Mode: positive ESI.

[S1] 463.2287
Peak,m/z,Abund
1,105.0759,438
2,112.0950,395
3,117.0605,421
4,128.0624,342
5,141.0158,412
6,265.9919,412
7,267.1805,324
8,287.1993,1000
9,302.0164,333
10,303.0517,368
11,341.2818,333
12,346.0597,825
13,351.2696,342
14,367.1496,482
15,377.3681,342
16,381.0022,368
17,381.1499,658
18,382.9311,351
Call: Ion formula probably C25H35O8+. Much of the strong signal is not assigned to this ion. Retention 8.5 min.

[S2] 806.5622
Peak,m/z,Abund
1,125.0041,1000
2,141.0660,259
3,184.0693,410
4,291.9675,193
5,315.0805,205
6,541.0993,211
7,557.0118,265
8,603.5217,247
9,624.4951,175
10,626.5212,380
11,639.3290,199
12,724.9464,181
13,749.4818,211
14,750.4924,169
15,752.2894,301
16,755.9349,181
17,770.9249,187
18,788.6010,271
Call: Ion formula C46H81NO8P+; adduct and structure open. Retention 8.6 min.

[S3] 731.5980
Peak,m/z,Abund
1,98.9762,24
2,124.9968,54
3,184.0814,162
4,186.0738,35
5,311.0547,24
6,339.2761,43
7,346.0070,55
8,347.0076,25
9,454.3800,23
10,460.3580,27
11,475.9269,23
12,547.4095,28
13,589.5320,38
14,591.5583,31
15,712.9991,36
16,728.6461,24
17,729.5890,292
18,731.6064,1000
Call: Ion formula probably C41H84N2O6P+. This scan alone may not settle the call. Retention 8.6 min.

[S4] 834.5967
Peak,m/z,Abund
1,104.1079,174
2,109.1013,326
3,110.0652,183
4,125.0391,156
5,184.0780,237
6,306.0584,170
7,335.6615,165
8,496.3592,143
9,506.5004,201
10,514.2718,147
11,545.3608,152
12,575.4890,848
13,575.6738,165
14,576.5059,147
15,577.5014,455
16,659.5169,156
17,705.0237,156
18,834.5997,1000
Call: Ion formula probably C48H85NO8P+. Retention 8.8 min.

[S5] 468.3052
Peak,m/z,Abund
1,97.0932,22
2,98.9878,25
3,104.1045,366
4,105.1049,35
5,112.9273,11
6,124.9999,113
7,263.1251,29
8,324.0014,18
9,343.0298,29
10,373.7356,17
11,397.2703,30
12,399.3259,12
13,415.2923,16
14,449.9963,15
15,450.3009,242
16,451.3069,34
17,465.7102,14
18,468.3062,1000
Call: Ion formula C22H47NO7P+; adduct and structure open. This scan alone may not settle the call. Retention 9.0 min.

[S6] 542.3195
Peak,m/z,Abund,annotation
1,98.9784,49,
2,104.1059,280,C5H14NO+
3,105.0661,14,
4,124.9974,131,
5,129.0743,15,
6,184.0826,11,
7,185.0802,13,C9H13O4+
8,285.0940,11,
9,298.8347,11,
10,365.1278,11,
11,420.0822,11,
12,427.6667,11,
13,481.2420,47,
14,524.3149,137,C28H47NO6P+ (loss of H2O)
15,525.3191,36,
16,526.3040,13,
17,527.3181,11,
18,542.3240,1000,precursor
Call: Tentatively the lipid LPC 20:5 (C28H48NO7P, [M+H]+). Retention 9.1 min.

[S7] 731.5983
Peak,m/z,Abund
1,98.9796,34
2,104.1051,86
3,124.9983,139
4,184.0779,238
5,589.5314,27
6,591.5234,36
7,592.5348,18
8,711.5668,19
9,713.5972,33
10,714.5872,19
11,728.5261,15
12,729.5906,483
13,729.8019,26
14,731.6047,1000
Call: Ion formula probably C41H84N2O6P+. Retention 9.2 min.

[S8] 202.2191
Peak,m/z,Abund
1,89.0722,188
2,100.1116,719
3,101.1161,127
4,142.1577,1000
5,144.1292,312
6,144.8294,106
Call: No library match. Formula: undetermined. Retention 9.2 min.

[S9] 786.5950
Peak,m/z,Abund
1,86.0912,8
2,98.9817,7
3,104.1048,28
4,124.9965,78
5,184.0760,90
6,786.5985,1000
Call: Ion formula C44H85NO8P+; adduct and structure open. Retention 9.2 min.

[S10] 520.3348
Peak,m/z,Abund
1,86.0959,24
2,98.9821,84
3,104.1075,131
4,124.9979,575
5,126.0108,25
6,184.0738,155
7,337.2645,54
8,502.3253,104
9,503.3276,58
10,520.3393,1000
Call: Ion formula C26H51NO7P+; adduct and structure open. This scan alone may not settle the call. Retention 9.3 min.

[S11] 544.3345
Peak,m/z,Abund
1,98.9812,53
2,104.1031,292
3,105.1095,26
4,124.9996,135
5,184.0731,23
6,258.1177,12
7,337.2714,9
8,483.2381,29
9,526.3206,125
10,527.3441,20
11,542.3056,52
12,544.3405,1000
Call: Ion formula probably C28H51NO7P+. Retention 9.3 min.

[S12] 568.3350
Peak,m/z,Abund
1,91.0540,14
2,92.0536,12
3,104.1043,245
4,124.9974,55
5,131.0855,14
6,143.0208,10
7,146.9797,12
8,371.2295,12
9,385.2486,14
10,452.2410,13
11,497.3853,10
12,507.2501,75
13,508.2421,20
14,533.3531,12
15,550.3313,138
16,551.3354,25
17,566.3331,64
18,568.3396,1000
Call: Ion formula probably C30H51NO7P+. Retention 9.4 min.

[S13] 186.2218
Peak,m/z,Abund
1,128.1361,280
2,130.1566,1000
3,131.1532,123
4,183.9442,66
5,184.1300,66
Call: Ion formula probably C12H28N+. This scan alone may not settle the call. Much of the strong signal is not assigned to this ion. Retention 9.4 min.

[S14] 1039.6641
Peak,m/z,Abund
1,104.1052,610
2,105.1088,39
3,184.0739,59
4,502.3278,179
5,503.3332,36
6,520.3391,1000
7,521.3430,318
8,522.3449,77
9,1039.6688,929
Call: Ion formula C52H101N2O14P2+; adduct and structure open. This ion alone may not settle the call. Much of the strong signal is not assigned to this ion. Retention 9.4 min.

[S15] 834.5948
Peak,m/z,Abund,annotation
1,104.1070,136,C5H14NO+
2,109.1321,84,
3,124.9974,237,
4,135.1151,88,C10H15+
5,146.9815,79,
6,184.0710,127,C5H15NO4P+
7,426.2699,64,
8,479.3466,68,
9,492.3174,70,
10,518.3680,51,
11,575.4927,259,
12,576.4980,345,C36H66NO4+
13,577.5098,235,
14,752.2841,101,
15,801.4110,59,
16,806.6026,48,C47H85NO7P+ (loss of CO)
17,831.9666,50,
18,834.6050,1000,precursor
Call: Ion formula probably C48H85NO8P+. Likely class: Glycerophospholipids. Retention 9.6 min.

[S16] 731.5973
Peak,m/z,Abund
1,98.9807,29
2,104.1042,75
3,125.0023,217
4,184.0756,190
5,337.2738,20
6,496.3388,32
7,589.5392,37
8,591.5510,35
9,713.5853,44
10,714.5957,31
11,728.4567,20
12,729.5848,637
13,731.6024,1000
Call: Ion formula probably C41H84N2O6P+. Retention 9.7 min.

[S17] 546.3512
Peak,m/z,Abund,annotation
1,98.9764,29,
2,104.1072,238,C5H14NO+
3,105.1115,12,
4,107.0808,10,
5,124.9967,99,
6,184.0773,20,
7,258.1002,8,
8,282.9215,9,
9,363.2810,9,
10,485.2427,8,
11,526.3075,8,
12,528.3464,95,C28H51NO6P+ (loss of H2O)
13,529.3436,22,
14,544.3342,76,
15,546.3560,1000,precursor
Call: Likely the lipid LPC 20:3 (C28H52NO7P, [M+H]+). Retention 9.7 min.

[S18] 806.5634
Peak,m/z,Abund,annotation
1,98.9823,14,
2,104.1045,44,
3,125.0011,90,
4,146.9808,21,
5,184.0746,113,C12H10NO+
6,185.0665,10,
7,496.3197,12,C27H47NO5P+
8,611.8542,11,
9,623.4766,14,
10,703.0935,9,
11,748.2186,10,
12,748.4849,15,C42H71NO8P+ (loss of C4H10)
13,749.5146,12,
14,750.5524,21,C44H79O7P+•
15,774.4449,9,
16,786.5595,12,
17,804.0879,11,
18,806.5677,1000,precursor
Call: Likely the lipid PC 38:6 (C46H80NO8P, [M+H]+). Retention 9.7 min.

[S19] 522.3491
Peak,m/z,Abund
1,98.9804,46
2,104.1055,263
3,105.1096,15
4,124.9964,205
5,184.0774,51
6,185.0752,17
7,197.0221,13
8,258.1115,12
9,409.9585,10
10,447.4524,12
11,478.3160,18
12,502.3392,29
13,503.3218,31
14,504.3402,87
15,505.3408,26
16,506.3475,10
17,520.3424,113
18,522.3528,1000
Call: Ion formula C26H53NO7P+; adduct and structure open. Retention 9.9 min.

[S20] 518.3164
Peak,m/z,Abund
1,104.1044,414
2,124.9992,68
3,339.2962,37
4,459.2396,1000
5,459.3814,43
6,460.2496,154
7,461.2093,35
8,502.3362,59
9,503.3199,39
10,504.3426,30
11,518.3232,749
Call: Ion formula C24H50NNaO7P+; adduct and structure open. This scan alone may not settle the call. Retention 9.9 min.

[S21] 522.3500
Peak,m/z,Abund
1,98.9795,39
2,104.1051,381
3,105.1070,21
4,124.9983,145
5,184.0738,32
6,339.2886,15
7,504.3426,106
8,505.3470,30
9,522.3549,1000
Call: Ion formula C26H53NO7P+; adduct and structure open. Retention 10.0 min.

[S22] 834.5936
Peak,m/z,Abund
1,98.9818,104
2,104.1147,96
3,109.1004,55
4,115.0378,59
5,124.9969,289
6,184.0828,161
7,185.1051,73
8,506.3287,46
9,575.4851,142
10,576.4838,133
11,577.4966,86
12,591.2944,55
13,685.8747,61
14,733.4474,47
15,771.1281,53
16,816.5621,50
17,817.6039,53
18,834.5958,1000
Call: Ion formula probably C48H85NO8P+. This scan alone may not settle the call. Retention 10.1 min.

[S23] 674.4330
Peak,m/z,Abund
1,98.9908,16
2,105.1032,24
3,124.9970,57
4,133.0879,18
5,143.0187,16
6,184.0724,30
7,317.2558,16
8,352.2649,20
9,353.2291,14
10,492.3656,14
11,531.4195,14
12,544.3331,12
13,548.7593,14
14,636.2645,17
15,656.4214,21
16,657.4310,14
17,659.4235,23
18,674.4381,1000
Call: Ion formula probably C35H65NO9P+. Retention 10.1 min.

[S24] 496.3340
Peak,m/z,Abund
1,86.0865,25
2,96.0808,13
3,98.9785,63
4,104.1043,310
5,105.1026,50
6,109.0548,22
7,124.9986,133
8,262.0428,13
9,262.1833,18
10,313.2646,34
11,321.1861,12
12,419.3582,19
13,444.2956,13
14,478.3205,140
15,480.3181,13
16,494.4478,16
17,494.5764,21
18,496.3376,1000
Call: Ion formula C24H51NO7P+; adduct and structure open. Retention 10.2 min.

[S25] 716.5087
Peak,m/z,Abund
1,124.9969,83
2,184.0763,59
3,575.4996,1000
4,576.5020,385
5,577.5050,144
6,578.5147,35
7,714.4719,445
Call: Ion formula probably C35H74NO13+. This spectrum alone may not be enough to confirm it. Retention 10.3 min.

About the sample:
Organism: Homo sapiens
Acquired on: micrOTOF-Q II
Study design: Metabolomics and lipidomics of cells infected with SARS-CoV-2 to find biomarkers of the inflammatory condition.
Method: HPLC-MS, micrOTOF-Q II
Title: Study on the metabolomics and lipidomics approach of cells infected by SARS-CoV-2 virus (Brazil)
